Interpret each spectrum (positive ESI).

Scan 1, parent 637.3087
147.116 [18%] (C11H15+)
260.989 [6%]
337.023 [63%]
338.026 [8%]
393.082 [41%] (C15H23O8P2+)
525.178 [37%] (C25H35O8P2+)
526.188 [7%]
581.238 [100%] (C29H43O8P2+ loss of C4H8)
582.241 [42%]
637.303 [15%] (C33H51O8P2+ (precursor))
Annotation: Tentative composition C33H51O8P2+. Observed at 6.3 min.
Candidates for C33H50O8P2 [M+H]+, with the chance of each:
- CC(C)(C)c1ccc(OP2(=O)OCC3(CO2)COP(=O)(Oc2ccc(C(C)(C)C)cc2C(C)(C)C)OC3)c(C(C)(C)C)c1 (47%)
- not listed (53%)

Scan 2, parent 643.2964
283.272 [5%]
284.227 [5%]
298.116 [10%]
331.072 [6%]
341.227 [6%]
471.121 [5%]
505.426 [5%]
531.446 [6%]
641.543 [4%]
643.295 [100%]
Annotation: Tentative composition C33H50NaO7P2+. This ion alone may not settle the call. Observed at 7.1 min.

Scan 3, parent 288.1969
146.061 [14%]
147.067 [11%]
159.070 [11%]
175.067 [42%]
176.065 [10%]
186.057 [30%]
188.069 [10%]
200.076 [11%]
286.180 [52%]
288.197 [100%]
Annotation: The ion is C18H26NO2+. Observed at 5.5 min.

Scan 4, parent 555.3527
169.048 [7%]
211.129 [37%] (C10H20NaO3+)
239.160 [10%] (C12H24NaO3+)
240.163 [8%]
357.187 [31%]
385.220 [8%]
409.293 [40%] (C22H42NaO5+)
410.294 [14%]
553.336 [9%]
555.350 [100%] (C28H52NaO9+ (precursor))
Annotation: [M+Na]+ of C28H52O9; a weak lead is CCCCCCCCCC(CC(=O)O)OC(=O)CC(CCCCCCC)OC1OC(C)C(O)C(O)C1O or something close to it. This scan alone may not settle the call. Observed at 5.8 min.
Candidates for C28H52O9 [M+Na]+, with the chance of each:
- CCCCCCCCCC(CC(=O)O)OC(=O)CC(CCCCCCC)OC1OC(C)C(O)C(O)C1O (34%)
- CCCCCCCCCC(CC(=O)OC(CCCCCCC)CC(=O)O)OC1OC(C)C(O)C(O)C1O (11%)
- not listed (55%)

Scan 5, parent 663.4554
327.079 [13%]
383.138 [24%] (C22H24O4P+)
439.201 [79%] (C26H32O4P+)
440.202 [29%]
495.263 [88%] (C30H40O4P+)
496.268 [30%]
551.324 [100%] (C34H48O4P+)
552.330 [34%]
607.385 [38%] (C38H56O4P+ loss of C4H8)
608.383 [11%]
Annotation: [M+H]+ of C42H63O4P, probably Tris(2,4-di-tert-butylphenyl)phosphate, CC(C)(C)c1ccc(OP(=O)(Oc2ccc(C(C)(C)C)cc2C(C)(C)C)Oc2ccc(C(C)(C)C)cc2C(C)(C)C)c(C(C)(C)C)c1. Class: Organic phosphoric acids and derivatives. Observed at 7.5 min.
Candidates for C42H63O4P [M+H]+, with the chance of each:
- Tris(2,4-di-tert-butylphenyl)phosphate, CC(C)(C)c1ccc(OP(=O)(Oc2ccc(C(C)(C)C)cc2C(C)(C)C)Oc2ccc(C(C)(C)C)cc2C(C)(C)C)c(C(C)(C)C)c1 (83%)
- not listed (17%)

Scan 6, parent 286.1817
130.060 [5%]
146.061 [8%] (C9H8NO+)
147.069 [12%]
159.068 [12%]
175.061 [43%]
186.056 [36%] (C11H8NO2+)
187.062 [8%]
188.068 [19%]
200.071 [15%] (C12H10NO2+ loss of C6H14)
286.179 [100%] (C18H24NO2+ (precursor))
Annotation: Tentative composition C18H24NO2+. Observed at 8.2 min.
Candidates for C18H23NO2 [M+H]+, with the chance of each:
- 1-hydroxy-2-(non-1-en-1-yl)quinolin-4-one, CCCCCCCC=Cc1cc(=O)c2ccccc2n1O (30%)
- not listed (70%)

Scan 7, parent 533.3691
93.073 [8%]
95.087 [11%] (C7H11+)
135.116 [23%] (C10H15+)
153.128 [85%] (C10H17O+)
163.148 [100%] (C12H19+)
164.153 [6%]
171.138 [34%] (C10H19O2+)
181.160 [59%] (C12H21O+)
182.158 [9%]
199.171 [45%] (C12H23O2+)
Annotation: [M+H]+ of C28H52O9; a weak lead is CCCCCCCCCC(CC(=O)OC(CCCCCCC)CC(=O)O)OC1OC(C)C(O)C(O)C1O or something close to it. Class: Fatty Acyls. Observed at 5.8 min.
Candidates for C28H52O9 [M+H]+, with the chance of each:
- CCCCCCCCCC(CC(=O)OC(CCCCCCC)CC(=O)O)OC1OC(C)C(O)C(O)C1O (26%)
- CCCCCCCCCC(CC(=O)O)OC(=O)CC(CCCCCCC)OC1OC(C)C(O)C(O)C1O (18%)
- not listed (56%)

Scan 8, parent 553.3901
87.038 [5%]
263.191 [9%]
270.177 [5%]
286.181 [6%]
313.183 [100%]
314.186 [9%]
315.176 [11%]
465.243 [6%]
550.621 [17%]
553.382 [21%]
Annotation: Tentative composition C30H58NaO5S+. Observed at 7.7 min.
Candidates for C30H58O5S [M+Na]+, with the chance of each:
- Didodecyl 3,3'-sulphinylbispropionate, CCCCCCCCCCCCOC(=O)CC[S+]([O-])CCC(=O)OCCCCCCCCCCCC (48%)
- not listed (52%)

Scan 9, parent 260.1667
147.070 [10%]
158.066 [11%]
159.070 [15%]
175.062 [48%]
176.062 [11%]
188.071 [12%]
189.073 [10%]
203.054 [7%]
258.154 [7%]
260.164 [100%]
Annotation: Tentative composition C16H22NO2+. Observed at 5.7 min.

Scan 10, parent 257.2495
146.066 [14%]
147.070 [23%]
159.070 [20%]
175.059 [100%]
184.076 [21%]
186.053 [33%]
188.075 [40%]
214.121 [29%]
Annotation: Tentative composition C16H33O2+. This scan alone may not settle the call. Much of the strong signal is not assigned to this ion. Observed at 6.6 min.

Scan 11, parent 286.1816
146.057 [16%]
147.064 [8%]
172.076 [7%] (C11H10NO+)
174.055 [10%] (C10H8NO2+)
175.063 [59%]
186.057 [58%] (C11H8NO2+)
188.067 [18%]
202.086 [11%] (C12H12NO2+ loss of C6H12)
212.111 [8%]
286.180 [100%] (C18H24NO2+ (precursor))
Annotation: Tentative composition C18H24NO2+. This scan alone may not settle the call. Observed at 6.4 min.
Candidates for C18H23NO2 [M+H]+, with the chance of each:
- 1-hydroxy-2-(non-1-en-1-yl)quinolin-4-one, CCCCCCCC=Cc1cc(=O)c2ccccc2n1O (12%)
- 1-hydroxy-2-[(E)-non-2-enyl]quinolin-4-one, CCCCCCC=CCc1cc(=O)c2ccccc2n1O (4%)
- not listed (84%)

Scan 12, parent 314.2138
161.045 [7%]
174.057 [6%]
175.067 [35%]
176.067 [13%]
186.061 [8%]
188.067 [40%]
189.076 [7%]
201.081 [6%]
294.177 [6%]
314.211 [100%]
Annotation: Tentative composition C20H28NO2+. Observed at 7.2 min.

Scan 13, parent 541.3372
225.149 [10%] (C13H21O3+)
290.146 [12%]
301.205 [12%]
331.141 [13%] (C15H23O8+)
357.191 [24%]
371.211 [16%]
395.278 [52%]
396.269 [19%]
403.164 [12%]
541.338 [100%] (C27H50NaO9+ (precursor))
Annotation: C27H50NaO9+; most likely C27H50O9 as [M+Na]+. No structure assigned. Class: Fatty Acyls. This scan alone may not settle the call. Observed at 5.5 min.
Candidates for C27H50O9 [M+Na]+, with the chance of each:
- CCCCCCCCC(CC(=O)OC(CCCCCCC)CC(=O)O)OC1OC(C)C(O)C(O)C1O (6%)
- CCCCCCCCC(CC(=O)O)OC(=O)CC(CCCCCCC)OC1OC(C)C(O)C(O)C1O (in silico) (5%)
- not listed (89%)

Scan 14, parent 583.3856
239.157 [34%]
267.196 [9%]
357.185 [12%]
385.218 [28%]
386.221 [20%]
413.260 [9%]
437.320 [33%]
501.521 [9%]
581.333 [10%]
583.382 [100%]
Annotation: The ion is C30H56NaO9+. This scan alone may not settle the call. Observed at 6.3 min.

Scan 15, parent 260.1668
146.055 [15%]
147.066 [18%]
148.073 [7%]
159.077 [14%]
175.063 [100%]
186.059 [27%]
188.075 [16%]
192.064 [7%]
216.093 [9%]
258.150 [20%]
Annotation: Probably not a sample metabolite as such: calcium adduct ion, CaC15H26N+. Observed at 6.5 min.

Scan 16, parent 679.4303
135.119 [27%]
153.129 [93%] (C10H17O+)
163.149 [60%] (C12H19+)
171.065 [21%] (C8H11O4+)
171.138 [81%] (C10H19O2+)
181.158 [100%] (C12H21O+)
182.164 [19%]
199.171 [73%] (C12H23O2+)
239.089 [26%] (C12H15O5+)
257.101 [16%] (C12H17O6+)
Annotation: [M+H]+ of C34H62O13; a weak lead is CCCCCCCCCC(CC(=O)OC(CCCCCCC)CC(=O)O)OC1OC(C)C(O)C(O)C1OC1OC(C)C(O)C(O)C1O or something close to it. Class: Fatty Acyls. Observed at 5.4 min.
Candidates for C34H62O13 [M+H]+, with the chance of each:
- CCCCCCCCCC(CC(=O)OC(CCCCCCC)CC(=O)O)OC1OC(C)C(O)C(O)C1OC1OC(C)C(O)C(O)C1O (18%)
- CCCCCCCCCC(CC(=O)O)OC(=O)CC(CCCCCCC)OC1OC(C)C(O)C(O)C1OC1OC(C)C(O)C(O)C1O (14%)
- not listed (68%)

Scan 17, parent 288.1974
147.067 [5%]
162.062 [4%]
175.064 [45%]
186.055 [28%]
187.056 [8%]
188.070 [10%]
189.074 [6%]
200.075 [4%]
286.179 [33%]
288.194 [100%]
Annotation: Probably not a sample metabolite as such: calcium adduct ion, CaC17H30N+. Observed at 6.0 min.

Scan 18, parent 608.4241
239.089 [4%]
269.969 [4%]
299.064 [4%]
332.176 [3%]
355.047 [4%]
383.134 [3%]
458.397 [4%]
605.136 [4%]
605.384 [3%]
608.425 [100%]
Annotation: Tentative composition C36H60NNaO3P+. This ion alone may not settle the call. Observed at 8.1 min.

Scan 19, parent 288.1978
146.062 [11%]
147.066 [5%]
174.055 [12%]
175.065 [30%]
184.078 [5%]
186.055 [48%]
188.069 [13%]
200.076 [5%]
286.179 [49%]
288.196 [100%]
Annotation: The ion is C18H26NO2+. Observed at 8.3 min.

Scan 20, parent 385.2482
102.012 [25%]
103.013 [2%]
118.976 [5%]
160.996 [48%]
161.995 [3%]
162.992 [4%]
273.121 [100%] (C11H21N4S2+)
274.123 [12%]
275.121 [6%]
385.244 [31%] (C19H37N4S2+ (precursor))
Annotation: C19H37N4S2+; most likely C19H36N4S2 as [M+H]+. No structure assigned. Observed at 7.2 min.
Candidates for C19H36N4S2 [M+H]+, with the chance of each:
- 6-(dioctylamino)-1H-1,3,5-triazine-2,4-dithione, CCCCCCCCN(CCCCCCCC)c1nc(=S)[nH]c(=S)[nH]1 (10%)
- 6-[bis(2-ethylhexyl)amino]-1H-1,3,5-triazine-2,4-dithione, CCCCC(CC)CN(CC(CC)CCCC)c1nc(=S)[nH]c(=S)[nH]1 (6%)
- not listed (84%)

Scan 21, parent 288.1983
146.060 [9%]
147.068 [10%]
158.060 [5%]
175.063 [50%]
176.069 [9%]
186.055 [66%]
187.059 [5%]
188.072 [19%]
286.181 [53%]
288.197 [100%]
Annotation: Probably not a sample metabolite as such: calcium adduct ion, CaC17H30N+. Observed at 7.2 min.

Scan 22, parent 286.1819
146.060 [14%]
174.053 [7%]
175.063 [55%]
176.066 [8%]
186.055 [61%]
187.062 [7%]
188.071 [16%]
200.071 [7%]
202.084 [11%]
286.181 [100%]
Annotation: Probably not a sample metabolite as such: calcium adduct ion, CaC15H29NNa+. Observed at 7.1 min.

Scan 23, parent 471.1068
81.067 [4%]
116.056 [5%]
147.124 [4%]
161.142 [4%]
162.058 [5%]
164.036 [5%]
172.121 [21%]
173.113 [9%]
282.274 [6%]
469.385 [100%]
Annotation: Tentative composition C26H16N4NaO4+. This ion alone may not settle the call. Much of the strong signal is not assigned to this ion. Observed at 7.3 min.

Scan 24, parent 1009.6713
135.115 [6%]
153.128 [45%] (C10H17O+)
154.132 [5%]
171.138 [100%] (C10H19O2+)
172.142 [9%]
189.148 [29%] (C10H21O3+)
239.093 [5%] (C12H15O5+)
293.123 [11%] (C12H21O8+)
341.269 [9%] (C20H37O4+)
359.278 [13%] (C20H39O5+)
Annotation: [2M+H]+ of C26H48O9; a weak lead is Rha-C10-C10, CCCCCCCC(CC(=O)O)OC(=O)CC(CCCCCCC)OC1OC(C)C(O)C(O)C1O or something close to it. Class: Fatty Acyls. This ion alone may not settle the call. Observed at 5.3 min.

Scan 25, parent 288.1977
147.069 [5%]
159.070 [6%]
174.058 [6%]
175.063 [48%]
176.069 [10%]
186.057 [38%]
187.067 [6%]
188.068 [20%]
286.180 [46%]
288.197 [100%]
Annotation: Tentative composition C18H26NO2+. This scan alone may not settle the call. Observed at 6.8 min.

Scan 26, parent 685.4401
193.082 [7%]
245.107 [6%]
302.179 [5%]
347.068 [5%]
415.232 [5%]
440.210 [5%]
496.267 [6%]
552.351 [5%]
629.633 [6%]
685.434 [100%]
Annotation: The ion is C42H63NaO4P+. This ion alone may not settle the call. Observed at 7.4 min.

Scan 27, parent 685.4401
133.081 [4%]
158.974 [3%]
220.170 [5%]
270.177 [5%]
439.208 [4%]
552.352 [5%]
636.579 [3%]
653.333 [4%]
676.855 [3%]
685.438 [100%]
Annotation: Tentative composition C42H63NaO4P+. This ion alone may not settle the call. Observed at 7.8 min.

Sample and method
Source: Pseudomonas aeruginosa
MS platform: microTOF LC
Preparation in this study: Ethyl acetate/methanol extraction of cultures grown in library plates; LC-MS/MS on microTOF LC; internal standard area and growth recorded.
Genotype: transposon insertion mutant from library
Strain: PA14
Extract: ethyl acetate/methanol
Study: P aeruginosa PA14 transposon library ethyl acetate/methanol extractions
Tags: proteomics
Accession: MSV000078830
